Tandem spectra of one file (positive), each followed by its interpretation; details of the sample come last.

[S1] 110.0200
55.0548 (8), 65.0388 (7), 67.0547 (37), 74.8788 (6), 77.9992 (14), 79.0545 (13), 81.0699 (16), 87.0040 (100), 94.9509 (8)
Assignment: Reads as magnesium adduct ion (MgC2H4N3O+). A better scan would help confirm this. Elutes at 2.4 min.

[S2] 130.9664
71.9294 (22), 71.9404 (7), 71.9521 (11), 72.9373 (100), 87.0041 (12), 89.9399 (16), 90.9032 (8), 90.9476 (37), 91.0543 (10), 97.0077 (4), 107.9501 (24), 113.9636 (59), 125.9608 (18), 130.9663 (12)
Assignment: Likely inorganic or metal-containing ion. Elutes at 2.5 min.

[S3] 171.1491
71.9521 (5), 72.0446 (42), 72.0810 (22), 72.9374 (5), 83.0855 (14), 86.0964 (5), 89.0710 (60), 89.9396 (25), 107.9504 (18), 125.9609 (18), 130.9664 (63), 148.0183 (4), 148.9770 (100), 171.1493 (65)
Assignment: Ion formula probably C9H19N2O+. Much of the strong signal is not assigned to this ion. Elutes at 2.5 min.

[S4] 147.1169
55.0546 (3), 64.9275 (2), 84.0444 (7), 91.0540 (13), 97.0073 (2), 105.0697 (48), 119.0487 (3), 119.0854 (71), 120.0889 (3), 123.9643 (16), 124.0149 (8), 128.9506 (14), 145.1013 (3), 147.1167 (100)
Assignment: Ion formula C11H15+; adduct and structure open. A better scan would help confirm this. Elutes at 2.6 min.
Fragment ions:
147.1167: C11H15+ precursor
119.0854: C9H11+ loss of C2H4
105.0697: C8H9+ loss of C3H6
91.0540: C7H7+ loss of C4H8
55.0546: C4H7+ loss of C7H8

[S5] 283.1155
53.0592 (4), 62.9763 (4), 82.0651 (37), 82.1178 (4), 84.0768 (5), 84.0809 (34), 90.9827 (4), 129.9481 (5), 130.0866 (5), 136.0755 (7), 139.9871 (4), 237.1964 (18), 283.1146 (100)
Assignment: By mass alone: 136.0755 C8H10NO+, 130.0866 C6H12NO2+, 84.0809 C5H10N+, 82.0651 C5H8N+. Elutes at 2.6 min.

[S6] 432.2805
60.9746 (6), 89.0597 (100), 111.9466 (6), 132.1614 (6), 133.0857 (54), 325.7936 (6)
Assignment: Ion formula probably C18H42NO10+. Elutes at 2.6 min.
Fragment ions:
133.0857: C6H13O3+
89.0597: C4H9O2+

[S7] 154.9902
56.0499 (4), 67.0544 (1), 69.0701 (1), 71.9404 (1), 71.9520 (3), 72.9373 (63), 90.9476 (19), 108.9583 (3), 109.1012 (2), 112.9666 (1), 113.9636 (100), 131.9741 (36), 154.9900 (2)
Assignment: Likely inorganic or metal-containing ion. Elutes at 2.6 min.

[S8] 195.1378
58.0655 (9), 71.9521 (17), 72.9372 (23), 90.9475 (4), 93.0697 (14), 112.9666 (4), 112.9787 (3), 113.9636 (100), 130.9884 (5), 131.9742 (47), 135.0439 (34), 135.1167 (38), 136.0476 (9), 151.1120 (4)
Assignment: C12H19O2+; most likely C12H18O2 as [M+H]+. No structure assigned. Much of the strong signal is not assigned to this ion. Elutes at 2.7 min.

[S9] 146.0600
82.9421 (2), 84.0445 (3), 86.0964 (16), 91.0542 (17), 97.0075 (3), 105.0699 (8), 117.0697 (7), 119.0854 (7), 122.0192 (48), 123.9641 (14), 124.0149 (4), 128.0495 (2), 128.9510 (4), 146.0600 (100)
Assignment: Ion formula probably C9H8NO+. Elutes at 2.7 min.

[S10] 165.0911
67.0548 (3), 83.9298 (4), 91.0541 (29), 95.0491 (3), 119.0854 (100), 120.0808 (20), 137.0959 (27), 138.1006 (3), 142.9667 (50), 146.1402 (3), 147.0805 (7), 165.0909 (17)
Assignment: Mass differences fit CO to 137.0959, CH2O2 to 119.0854. By mass alone: 137.0959 C9H13O+, 120.0808 C8H10N+, 119.0854 C9H11+, 91.0541 C7H7+. Elutes at 2.7 min.

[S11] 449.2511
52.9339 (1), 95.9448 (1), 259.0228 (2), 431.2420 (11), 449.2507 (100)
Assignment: Ion formula probably C23H38NaO7+. A better scan would help confirm this. Elutes at 2.8 min.

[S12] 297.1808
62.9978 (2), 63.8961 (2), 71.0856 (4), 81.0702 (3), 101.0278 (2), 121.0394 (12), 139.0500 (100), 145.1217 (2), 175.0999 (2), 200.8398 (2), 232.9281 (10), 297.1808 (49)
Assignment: C15H25N2O4+; most likely C15H24N2O4 as [M+H]+. No structure assigned. A better scan would help confirm this. Elutes at 2.8 min.
Possible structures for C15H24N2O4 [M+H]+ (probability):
CCOC(=O)c1cnn(C)c1COC1CCCC(OC)C1 (0.10)
none of these (0.90)
Fragment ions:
297.1808: C15H25N2O4+ precursor
139.0500: C6H7N2O2+
121.0394: C6H5N2O+

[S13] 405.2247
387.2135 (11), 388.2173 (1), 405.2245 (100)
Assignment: C21H34NaO6+; most likely C21H34O6 as [M+Na]+. No structure assigned. Elutes at 2.9 min.
Possible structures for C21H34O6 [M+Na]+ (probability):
Sarcostin, CC(O)C1(O)CCC2(O)C3(O)CC=C4CC(O)CCC4(C)C3CC(O)C12C (0.16)
CC(O)C1(O)CCC2(O)C3CC=C4CC(O)CCC4(C)C3C(O)C2(O)C1C (0.03)
none of these (0.81)
Fragment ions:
405.2245: C21H34NaO6+ precursor
387.2135: C21H32NaO5+ loss of H2O

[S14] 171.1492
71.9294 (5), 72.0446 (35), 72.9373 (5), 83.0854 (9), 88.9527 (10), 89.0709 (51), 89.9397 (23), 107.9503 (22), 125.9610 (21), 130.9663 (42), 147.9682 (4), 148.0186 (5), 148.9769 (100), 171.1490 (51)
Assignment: Ion formula probably C9H19N2O+. Much of the strong signal is not assigned to this ion. Elutes at 2.9 min.

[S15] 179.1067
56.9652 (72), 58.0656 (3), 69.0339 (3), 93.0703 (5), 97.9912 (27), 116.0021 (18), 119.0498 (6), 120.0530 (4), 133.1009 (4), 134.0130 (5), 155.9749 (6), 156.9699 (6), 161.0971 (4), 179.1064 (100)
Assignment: Ion formula C11H15O2+; adduct and structure open. A better scan would help confirm this. Elutes at 2.9 min.

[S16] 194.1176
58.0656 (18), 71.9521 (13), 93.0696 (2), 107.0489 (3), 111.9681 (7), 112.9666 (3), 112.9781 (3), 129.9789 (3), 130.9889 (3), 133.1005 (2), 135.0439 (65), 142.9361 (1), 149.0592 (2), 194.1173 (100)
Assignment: C11H16NO2+; most likely C11H16NO2 as [M]+. No structure assigned. Elutes at 2.9 min.
Possible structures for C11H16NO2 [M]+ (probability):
(4-carboxyphenyl)methyl-trimethylazanium, C[N+](C)(C)Cc1ccc(C(=O)O)cc1 (0.48)
(3-carboxyphenyl)methyl-trimethylazanium, C[N+](C)(C)Cc1cccc(C(=O)O)c1 (0.03)
none of these (0.49)
Fragment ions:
194.1173: C11H16NO2+ precursor
135.0439: C8H7O2+ loss of C3H9N
107.0489: C7H7O+ loss of C4H9NO
58.0656: C3H8N+

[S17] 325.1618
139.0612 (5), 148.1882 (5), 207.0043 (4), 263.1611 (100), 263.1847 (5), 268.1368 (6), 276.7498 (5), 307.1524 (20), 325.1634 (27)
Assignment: Ion formula probably C15H26NaO6+. Elutes at 2.9 min.
Fragment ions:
325.1634: C15H26NaO6+ precursor
307.1524: C15H24NaO5+ loss of H2O
263.1611: C14H24NaO3+ loss of CH2O3

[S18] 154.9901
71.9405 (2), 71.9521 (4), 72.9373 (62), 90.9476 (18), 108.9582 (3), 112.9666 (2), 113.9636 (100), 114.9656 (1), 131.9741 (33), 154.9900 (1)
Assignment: Likely inorganic or metal-containing ion. Elutes at 3.0 min.

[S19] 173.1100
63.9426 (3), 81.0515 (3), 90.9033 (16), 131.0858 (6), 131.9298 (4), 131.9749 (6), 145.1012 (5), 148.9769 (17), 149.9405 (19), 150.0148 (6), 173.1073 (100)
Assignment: Unknown. Elutes at 3.0 min.

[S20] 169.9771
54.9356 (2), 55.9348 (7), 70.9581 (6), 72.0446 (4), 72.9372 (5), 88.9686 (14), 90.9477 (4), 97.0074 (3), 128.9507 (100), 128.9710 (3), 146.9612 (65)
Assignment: Likely inorganic or metal-containing ion. Elutes at 3.0 min.

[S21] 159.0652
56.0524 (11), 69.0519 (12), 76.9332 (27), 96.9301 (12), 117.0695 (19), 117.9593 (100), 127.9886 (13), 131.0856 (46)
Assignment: Ion formula probably C7H11O4+. A better scan would help confirm this. Elutes at 3.0 min.

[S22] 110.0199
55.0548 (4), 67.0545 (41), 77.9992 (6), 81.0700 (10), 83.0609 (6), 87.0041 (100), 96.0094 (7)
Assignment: Reads as magnesium adduct ion (MgC2H4N3O+). A better scan would help confirm this. Elutes at 3.0 min.

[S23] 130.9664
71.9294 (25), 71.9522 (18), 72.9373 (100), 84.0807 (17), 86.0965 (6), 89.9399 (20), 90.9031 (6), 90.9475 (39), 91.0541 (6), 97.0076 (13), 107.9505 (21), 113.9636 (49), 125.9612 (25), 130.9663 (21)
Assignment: Likely inorganic or metal-containing ion. Elutes at 3.0 min.

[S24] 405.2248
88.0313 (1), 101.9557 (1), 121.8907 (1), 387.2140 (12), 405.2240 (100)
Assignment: C21H34NaO6+; most likely C21H34O6 as [M+Na]+. No structure assigned. Elutes at 3.1 min.
Possible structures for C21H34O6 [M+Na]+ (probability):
Stemphyloxin I, CCC(CO)C1C(C)(O)C(=O)C2CC(C)(O)CC(C)C2C1(C)C(=O)C=CO (0.37)
Bicycloalternarene A, CC(C)=CCCC(C)(O)C(O)CCC(C)(O)C1CC2=C(CCC(O)C2=O)O1 (0.04)
none of these (0.59)
Fragment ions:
405.2240: C21H34NaO6+ precursor
387.2140: C21H32NaO5+ loss of H2O

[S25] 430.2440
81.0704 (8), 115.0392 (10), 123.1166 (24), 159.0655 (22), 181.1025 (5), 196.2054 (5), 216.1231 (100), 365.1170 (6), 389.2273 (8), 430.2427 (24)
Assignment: Likely COC(=O)CCC(=O)OCCN1C(C)(C)CC(OC(=O)CCC(=O)OC)CC1(C)C (C21H35NO8, [M+H]+). Elutes at 3.1 min.
Possible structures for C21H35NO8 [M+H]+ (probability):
COC(=O)CCC(=O)OCCN1C(C)(C)CC(OC(=O)CCC(=O)OC)CC1(C)C (0.75)
none of these (0.25)
Fragment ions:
430.2427: C21H36NO8+ precursor
216.1231: C10H18NO4+
196.2054: C13H26N+
159.0655: C7H11O4+
123.1166: C9H15+
115.0392: C5H7O3+
81.0704: C6H9+

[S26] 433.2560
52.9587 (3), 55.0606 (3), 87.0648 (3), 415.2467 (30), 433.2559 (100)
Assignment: Ion formula probably C23H38NaO6+. Elutes at 3.1 min.

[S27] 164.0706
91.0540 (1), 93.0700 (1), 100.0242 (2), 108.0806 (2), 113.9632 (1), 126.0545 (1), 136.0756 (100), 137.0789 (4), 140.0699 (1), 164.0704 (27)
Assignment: Ion formula C9H10NO2+; adduct and structure open. A better scan would help confirm this. Elutes at 3.1 min.
Fragment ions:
164.0704: C9H10NO2+ precursor
136.0756: C8H10NO+ loss of CO

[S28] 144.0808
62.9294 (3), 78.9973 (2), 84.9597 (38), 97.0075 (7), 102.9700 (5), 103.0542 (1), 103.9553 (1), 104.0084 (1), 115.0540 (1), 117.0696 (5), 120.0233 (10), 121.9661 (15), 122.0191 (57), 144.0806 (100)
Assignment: Ion formula C10H10N+; adduct and structure open. This ion alone may not settle the call. Much of the strong signal is not assigned to this ion. Elutes at 3.1 min.

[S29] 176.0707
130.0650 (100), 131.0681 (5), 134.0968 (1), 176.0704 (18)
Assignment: C10H10NO2+; most likely C10H9NO2 as [M+H]+. No structure assigned. Elutes at 3.2 min.
Possible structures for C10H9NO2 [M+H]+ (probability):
Indole-3-acetic acid, O=C(O)Cc1c[nH]c2ccccc12 (0.34)
none of these (0.66)
Fragment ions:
176.0704: C10H10NO2+ precursor
130.0650: C9H8N+ loss of CH2O2

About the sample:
Source: Rattus
Instrument: Q Exactive
Preparation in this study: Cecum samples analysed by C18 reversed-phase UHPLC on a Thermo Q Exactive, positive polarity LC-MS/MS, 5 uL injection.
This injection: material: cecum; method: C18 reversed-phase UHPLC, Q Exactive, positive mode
Dataset: SEED - Rat Cecum
Keywords: SEED, CMI, rat, cecum
Accession: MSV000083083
